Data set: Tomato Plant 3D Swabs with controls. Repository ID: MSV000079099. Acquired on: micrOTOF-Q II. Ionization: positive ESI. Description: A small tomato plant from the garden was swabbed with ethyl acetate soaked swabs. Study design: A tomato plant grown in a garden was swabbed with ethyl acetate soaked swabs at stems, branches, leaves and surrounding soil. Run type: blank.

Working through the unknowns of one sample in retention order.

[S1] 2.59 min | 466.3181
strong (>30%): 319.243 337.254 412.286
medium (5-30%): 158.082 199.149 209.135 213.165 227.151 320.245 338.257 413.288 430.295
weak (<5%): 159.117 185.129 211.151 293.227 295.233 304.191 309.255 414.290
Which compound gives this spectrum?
Neutral losses: 3 H2O to 412.286. Peaks explained: 412.286 C26H38NO3+, 337.254 C24H33O+, 319.243 C24H31+, 213.165 C16H21+, 209.135 C16H17+, 158.082 C7H12NO3+. Tentatively glycocholic acid, CC(CCC(=O)NCC(=O)O)C1CCC2C3C(O)CC4CC(O)CCC4(C)C3CC(O)C12C (C26H43NO6, [M+H]+). Class: Steroids and steroid derivatives. Estimated probability 0.57.
Candidates for C26H43NO6 [M+H]+, with the chance of each: glycocholic acid, CC(CCC(=O)NCC(=O)O)C1CCC2C3C(O)CC4CC(O)CCC4(C)C3CC(O)C12C: 0.57 | CC(CCC(=O)NCC(=O)O)C1CCC2C3(O)CCC4CC(O)CCC4(C)C3CC(O)C12C: 0.06 | not listed: 0.37

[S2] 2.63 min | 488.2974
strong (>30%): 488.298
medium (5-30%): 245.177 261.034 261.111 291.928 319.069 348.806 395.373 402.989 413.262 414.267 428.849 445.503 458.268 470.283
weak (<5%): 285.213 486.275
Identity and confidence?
Neutral losses: C2H5NO2 to 413.262. The ion is C26H43NNaO6+. This ion alone may not settle the call.

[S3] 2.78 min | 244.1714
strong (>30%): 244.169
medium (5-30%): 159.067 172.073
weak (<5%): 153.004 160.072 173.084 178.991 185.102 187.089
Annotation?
Tentative composition C16H22NO+. A better scan would help confirm this. Estimated probability 0.73.

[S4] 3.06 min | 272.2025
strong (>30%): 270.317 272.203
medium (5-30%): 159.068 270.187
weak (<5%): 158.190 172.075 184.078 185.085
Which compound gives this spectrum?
Tentative composition C18H26NO+. This spectrum alone may not be enough to confirm it.

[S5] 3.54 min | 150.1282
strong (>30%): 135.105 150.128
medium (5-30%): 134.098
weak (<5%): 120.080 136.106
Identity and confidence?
Fragments: 134.098 C9H12N+, 120.080 C8H10N+. Tentative composition C10H16N+. Estimated probability 0.90.

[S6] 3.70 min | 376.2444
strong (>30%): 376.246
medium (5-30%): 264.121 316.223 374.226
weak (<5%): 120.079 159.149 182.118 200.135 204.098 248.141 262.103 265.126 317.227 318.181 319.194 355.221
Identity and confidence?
Neutral losses: C2H4O2 to 316.223. Tentative composition C20H35NNaO4+. A better scan would help confirm this. Estimated probability 0.72.

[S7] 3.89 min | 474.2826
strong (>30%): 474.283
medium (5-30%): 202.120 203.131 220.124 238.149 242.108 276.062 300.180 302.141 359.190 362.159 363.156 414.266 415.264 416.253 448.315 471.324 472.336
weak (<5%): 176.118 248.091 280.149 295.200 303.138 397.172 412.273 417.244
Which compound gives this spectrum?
Tentative composition C25H41NNaO6+. A better scan would help confirm this. Estimated probability 0.76.

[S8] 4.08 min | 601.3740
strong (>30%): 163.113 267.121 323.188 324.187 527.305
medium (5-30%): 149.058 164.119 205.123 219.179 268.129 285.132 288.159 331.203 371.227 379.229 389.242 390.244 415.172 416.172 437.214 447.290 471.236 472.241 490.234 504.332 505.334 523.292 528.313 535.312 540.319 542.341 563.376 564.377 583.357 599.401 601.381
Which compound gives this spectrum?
Fragment formulas: 527.305 C31H43O7+, 323.188 C18H27O5+, 267.121 C14H19O5+. Ion C35H53O8+, likely [M+H]+ of C35H52O8; structure open. Class: Benzene and substituted derivatives. Estimated probability 0.76.
Candidates for C35H52O8 [M+H]+, with the chance of each: CC(C)(C)c1cc(CCC(=O)OCC(CO)(CO)COC(=O)CCc2cc(C(C)(C)C)c(O)c(C(C)(C)C)c2)ccc1O (in silico): 0.12 | not listed: 0.88

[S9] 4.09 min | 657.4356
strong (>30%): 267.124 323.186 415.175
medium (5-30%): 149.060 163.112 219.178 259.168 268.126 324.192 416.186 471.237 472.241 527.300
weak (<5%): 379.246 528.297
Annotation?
Tentatively CC(C)(C)c1cc(CCC(=O)OCC(CO)(CO)COC(=O)CCc2cc(C(C)(C)C)c(O)c(C(C)(C)C)c2)cc(C(C)(C)C)c1O (C39H60O8, [M+H]+). Class: Benzene and substituted derivatives. Estimated probability 0.65.
Candidates for C39H60O8 [M+H]+, with the chance of each: CC(C)(C)c1cc(CCC(=O)OCC(CO)(CO)COC(=O)CCc2cc(C(C)(C)C)c(O)c(C(C)(C)C)c2)cc(C(C)(C)C)c1O: 0.65 | CC(C)(C)c1cc(CCC(=O)OCC(C)(COC(=O)CCc2cc(C(C)(C)C)c(O)c(C(C)(C)C)c2)C(O)O)cc(C(C)(C)C)c1O: 0.07 | not listed: 0.28

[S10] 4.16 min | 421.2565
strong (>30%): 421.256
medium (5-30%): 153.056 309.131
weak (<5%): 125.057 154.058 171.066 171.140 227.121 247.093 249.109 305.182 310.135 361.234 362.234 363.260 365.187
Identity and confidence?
Neutral losses: C2H4O2 to 361.234. Fragment formulas: 309.131 C14H22NaO6+, 153.056 C8H9O3+. Ion C22H38NaO6+, likely [M+Na]+ of C22H38O6; structure open. Estimated probability 0.71.

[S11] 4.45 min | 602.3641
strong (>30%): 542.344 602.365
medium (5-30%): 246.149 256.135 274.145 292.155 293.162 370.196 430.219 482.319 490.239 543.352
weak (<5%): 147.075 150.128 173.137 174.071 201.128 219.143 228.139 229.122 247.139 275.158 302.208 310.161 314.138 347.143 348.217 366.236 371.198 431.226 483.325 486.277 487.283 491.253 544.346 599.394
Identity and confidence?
Neutral losses: C2H4O2 to 542.344. Fragment formulas: 542.344 C30H49NNaO6+, 430.219 C22H33NNaO6+. Tentative composition C32H53NNaO8+. Estimated probability 0.63.

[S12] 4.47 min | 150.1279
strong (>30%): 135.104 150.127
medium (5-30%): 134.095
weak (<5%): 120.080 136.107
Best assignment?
Fragment formulas: 134.095 C9H12N+, 120.080 C8H10N+. Tentative composition C10H16N+. Estimated probability 0.90.

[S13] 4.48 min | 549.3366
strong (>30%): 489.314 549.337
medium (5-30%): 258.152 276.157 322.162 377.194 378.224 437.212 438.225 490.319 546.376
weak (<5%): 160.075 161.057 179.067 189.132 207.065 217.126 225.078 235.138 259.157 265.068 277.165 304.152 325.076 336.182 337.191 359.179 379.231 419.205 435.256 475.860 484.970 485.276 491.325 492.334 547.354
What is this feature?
Neutral losses: C2H4O2 to 489.314. Fragment formulas: 437.212 C21H34NaO8+, 377.194 C19H30NaO6+. Tentative composition C29H50NaO8+. Estimated probability 0.51.

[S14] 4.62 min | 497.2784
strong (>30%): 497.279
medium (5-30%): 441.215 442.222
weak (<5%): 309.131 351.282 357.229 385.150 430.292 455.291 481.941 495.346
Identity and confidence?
Neutral losses: C4H8 to 441.215. Tentatively bis(2,4-ditert-butylphenyl) hydrogen phosphate, CC(C)(C)c1ccc(OP(=O)(O)Oc2ccc(C(C)(C)C)cc2C(C)(C)C)c(C(C)(C)C)c1 (C28H43O4P, [M+Na]+). Class: Organic phosphoric acids and derivatives. This ion alone may not settle the call. Estimated probability 0.51.

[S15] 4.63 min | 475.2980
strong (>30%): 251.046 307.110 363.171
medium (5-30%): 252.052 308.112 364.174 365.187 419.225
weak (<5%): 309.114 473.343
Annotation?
Fragment formulas: 365.187 C20H30O4P+, 363.171 C20H28O4P+, 307.110 C16H20O4P+, 251.046 C12H12O4P+. Ion C28H44O4P+, likely [M+H]+ of C28H43O4P; structure open. Class: Organic phosphoric acids and derivatives. Estimated probability 0.89.
Candidates for C28H43O4P [M+H]+, with the chance of each: bis(2,4-ditert-butylphenyl) hydrogen phosphate, CC(C)(C)c1ccc(OP(=O)(O)Oc2ccc(C(C)(C)C)cc2C(C)(C)C)c(C(C)(C)C)c1: 0.30 | bis(2,6-ditert-butylphenyl) hydrogen phosphate, CC(C)(C)c1cccc(C(C)(C)C)c1OP(=O)(O)Oc1c(C(C)(C)C)cccc1C(C)(C)C: 0.07 | CC(C)(C)CC(C)(C)c1ccc(OP(=O)(O)Oc2ccc(C(C)(C)CC(C)(C)C)cc2)cc1: 0.04 | bis(3,5-ditert-butylphenyl) hydrogen phosphate, CC(C)(C)c1cc(OP(=O)(O)Oc2cc(C(C)(C)C)cc(C(C)(C)C)c2)cc(C(C)(C)C)c1: 0.03 | not listed: 0.56

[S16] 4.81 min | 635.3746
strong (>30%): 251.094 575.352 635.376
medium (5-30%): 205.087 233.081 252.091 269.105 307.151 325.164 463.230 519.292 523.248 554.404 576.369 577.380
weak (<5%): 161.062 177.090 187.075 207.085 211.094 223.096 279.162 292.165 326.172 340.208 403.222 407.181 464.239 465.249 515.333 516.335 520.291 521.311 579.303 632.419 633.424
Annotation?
Neutral losses: C2H4O2 to 575.352. Tentative composition C33H56NaO10+. A better scan would help confirm this. Estimated probability 0.71.
